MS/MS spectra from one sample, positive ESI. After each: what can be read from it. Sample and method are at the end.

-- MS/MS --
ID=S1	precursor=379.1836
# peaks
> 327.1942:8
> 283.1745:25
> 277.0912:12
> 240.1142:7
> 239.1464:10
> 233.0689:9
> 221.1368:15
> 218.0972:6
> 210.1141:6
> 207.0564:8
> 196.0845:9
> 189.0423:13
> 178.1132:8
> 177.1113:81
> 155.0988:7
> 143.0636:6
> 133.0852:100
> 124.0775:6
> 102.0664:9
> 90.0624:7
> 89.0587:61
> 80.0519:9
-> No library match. No formula scored well. Low-mass fragments fit 124.0775 C7H10NO+, 89.0587 C4H9O2+. Retention time: 3.5 min.

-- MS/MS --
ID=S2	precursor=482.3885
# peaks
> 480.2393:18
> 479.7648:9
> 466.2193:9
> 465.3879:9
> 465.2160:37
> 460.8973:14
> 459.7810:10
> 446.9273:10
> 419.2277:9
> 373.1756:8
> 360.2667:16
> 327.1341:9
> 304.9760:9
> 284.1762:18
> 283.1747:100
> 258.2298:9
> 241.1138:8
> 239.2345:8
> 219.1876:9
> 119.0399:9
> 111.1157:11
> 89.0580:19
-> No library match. No formula scored well. Low-mass fragments fit 111.1157 C8H15+, 89.0580 C4H9O2+. Retention time: 6.9 min.

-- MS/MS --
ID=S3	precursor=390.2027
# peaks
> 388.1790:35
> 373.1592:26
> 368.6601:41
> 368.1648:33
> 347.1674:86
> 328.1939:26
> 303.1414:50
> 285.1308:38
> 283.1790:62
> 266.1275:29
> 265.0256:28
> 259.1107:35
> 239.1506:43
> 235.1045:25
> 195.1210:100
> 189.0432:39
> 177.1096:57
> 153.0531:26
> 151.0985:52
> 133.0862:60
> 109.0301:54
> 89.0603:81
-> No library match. No formula scored well. Low-mass fragments fit 89.0603 C4H9O2+. Retention time: 3.0 min.

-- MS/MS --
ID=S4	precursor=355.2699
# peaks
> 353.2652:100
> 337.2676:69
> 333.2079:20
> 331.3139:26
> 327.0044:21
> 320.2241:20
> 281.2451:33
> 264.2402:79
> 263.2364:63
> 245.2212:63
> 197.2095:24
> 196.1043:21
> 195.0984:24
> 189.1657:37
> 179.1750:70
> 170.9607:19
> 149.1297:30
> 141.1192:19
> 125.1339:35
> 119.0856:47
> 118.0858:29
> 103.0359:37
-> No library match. No formula scored well. Low-mass fragments fit 125.1339 C9H17+, 118.0858 C5H12NO2+. Retention time: 7.0 min.

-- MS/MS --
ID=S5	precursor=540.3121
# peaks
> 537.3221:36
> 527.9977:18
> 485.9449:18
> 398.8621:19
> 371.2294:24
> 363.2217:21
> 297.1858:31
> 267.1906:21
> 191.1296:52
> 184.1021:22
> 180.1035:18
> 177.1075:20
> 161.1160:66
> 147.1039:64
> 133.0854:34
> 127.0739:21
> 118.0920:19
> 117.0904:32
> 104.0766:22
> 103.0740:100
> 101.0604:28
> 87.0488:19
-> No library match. Ranked ion formulas (unconfirmed): C28H47NO7P+ 0.08. Retention time: 4.4 min.

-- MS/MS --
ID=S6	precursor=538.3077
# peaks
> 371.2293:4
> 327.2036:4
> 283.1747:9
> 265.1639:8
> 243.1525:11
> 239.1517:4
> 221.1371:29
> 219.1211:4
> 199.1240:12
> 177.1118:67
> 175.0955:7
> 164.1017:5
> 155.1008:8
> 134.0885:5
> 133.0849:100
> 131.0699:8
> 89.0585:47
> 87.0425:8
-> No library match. No formula scored well. Low-mass fragments fit 89.0585 C4H9O2+, 87.0425 C4H7O2+. Retention time: 3.5 min.

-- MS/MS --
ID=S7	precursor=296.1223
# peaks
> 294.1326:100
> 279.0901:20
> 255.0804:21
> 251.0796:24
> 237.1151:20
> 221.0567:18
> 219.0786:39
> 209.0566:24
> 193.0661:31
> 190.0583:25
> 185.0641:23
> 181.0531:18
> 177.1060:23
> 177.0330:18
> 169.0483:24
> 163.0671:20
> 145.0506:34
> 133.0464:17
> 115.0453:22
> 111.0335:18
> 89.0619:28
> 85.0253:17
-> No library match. No formula scored well. Retention time: 2.6 min.

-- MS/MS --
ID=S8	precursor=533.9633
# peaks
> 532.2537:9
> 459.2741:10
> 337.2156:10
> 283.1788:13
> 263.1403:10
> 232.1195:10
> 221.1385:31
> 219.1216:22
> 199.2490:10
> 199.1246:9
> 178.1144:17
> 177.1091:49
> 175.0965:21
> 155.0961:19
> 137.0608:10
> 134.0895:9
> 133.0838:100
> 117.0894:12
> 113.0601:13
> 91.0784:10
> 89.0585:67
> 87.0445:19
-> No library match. No formula scored well. Low-mass fragments fit 89.0585 C4H9O2+, 87.0445 C4H7O2+. Retention time: 3.9 min.

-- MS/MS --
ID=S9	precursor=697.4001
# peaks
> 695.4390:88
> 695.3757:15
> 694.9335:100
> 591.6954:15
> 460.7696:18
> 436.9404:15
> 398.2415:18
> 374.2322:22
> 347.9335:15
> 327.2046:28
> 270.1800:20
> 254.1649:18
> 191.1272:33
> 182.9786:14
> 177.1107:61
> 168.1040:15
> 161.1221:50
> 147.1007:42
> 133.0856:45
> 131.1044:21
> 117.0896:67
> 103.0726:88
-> Tentative composition C33H61O15+. Retention time: 4.8 min.

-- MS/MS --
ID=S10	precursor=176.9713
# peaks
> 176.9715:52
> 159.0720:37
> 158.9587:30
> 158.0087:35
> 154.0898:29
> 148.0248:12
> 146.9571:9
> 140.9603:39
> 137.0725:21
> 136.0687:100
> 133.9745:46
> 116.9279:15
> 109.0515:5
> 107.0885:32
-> Tentative composition CH7O6P2+. Much of the strong signal is not assigned to this ion. Retention time: 1.4 min.

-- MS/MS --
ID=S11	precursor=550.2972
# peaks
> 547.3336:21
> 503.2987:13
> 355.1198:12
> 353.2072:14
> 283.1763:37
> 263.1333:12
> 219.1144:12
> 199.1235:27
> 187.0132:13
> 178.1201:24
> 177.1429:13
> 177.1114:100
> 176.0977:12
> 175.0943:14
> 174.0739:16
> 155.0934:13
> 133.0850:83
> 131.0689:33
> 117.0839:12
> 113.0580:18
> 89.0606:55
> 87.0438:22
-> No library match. No formula scored well. Low-mass fragments fit 89.0606 C4H9O2+, 87.0438 C4H7O2+. Retention time: 3.9 min.

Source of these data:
Source: Homo sapiens
Acquired on: maXis
Study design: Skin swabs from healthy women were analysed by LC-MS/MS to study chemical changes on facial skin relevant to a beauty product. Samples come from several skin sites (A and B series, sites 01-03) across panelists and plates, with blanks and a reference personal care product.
Run details: method: C18 reverse phase, ESI positive, maXis; clinical group: healthy; material: facial skin swab; extract: ethanol-water 1:1
Study: Shiseido skin samples
MassIVE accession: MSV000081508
